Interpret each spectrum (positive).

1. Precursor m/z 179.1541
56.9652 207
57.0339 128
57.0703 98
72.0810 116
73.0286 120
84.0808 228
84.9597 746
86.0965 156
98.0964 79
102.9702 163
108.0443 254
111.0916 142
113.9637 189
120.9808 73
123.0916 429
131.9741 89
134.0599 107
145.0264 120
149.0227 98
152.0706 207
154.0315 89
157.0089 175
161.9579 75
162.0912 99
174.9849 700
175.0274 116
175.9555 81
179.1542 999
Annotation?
Ion formula probably C11H19N2+. A better scan would help confirm this. Much of the strong signal is not assigned to this ion. Retention 38 s.

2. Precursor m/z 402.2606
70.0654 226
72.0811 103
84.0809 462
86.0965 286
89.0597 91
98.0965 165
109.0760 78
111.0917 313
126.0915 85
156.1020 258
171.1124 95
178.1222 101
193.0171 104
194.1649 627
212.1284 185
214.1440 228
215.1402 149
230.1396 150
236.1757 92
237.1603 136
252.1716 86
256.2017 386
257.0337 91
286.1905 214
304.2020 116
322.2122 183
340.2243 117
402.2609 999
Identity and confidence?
Ranked ion formulas (unconfirmed): C19H36N3O6+ 0.10. By mass alone: 171.1124 C8H15N2O2+, 156.1020 C8H14NO2+, 126.0915 C7H12NO+, 111.0917 C6H11N2+, 109.0760 C6H9N2+, 98.0965 C6H12N+, 89.0597 C4H9O2+, 86.0965 C5H12N+, 84.0809 C5H10N+, 72.0811 C4H10N+, 70.0654 C4H8N+. Commonly read as 86.0965 (leucine or isoleucine immonium), 84.0809 (lysine or pipecolate immonium), 70.0654 (proline immonium), though other structures fit. Retention 39 s.

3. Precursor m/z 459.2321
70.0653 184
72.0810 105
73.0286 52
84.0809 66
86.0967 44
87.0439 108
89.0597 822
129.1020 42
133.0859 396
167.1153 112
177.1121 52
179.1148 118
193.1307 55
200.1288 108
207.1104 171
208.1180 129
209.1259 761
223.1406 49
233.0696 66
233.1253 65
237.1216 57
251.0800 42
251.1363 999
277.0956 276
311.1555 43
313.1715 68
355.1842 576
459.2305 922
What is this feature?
By mass alone: 89.0597 C4H9O2+, 87.0439 C4H7O2+, 84.0809 C5H10N+, 73.0286 C3H5O2+, 72.0810 C4H10N+, 70.0653 C4H8N+. Commonly read as 89.0597 (polyethylene glycol unit), 70.0653 (proline immonium), though other structures fit. Retention 39 s.

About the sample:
Sample origin: Homo sapiens
Instrument: Q Exactive
Study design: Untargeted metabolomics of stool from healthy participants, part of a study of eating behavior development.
Extract: ethanol-water (9:1)
Method: C18 RP-UHPLC, Q Exactive, positive mode
Clinical group: healthy
Material: stool
Project: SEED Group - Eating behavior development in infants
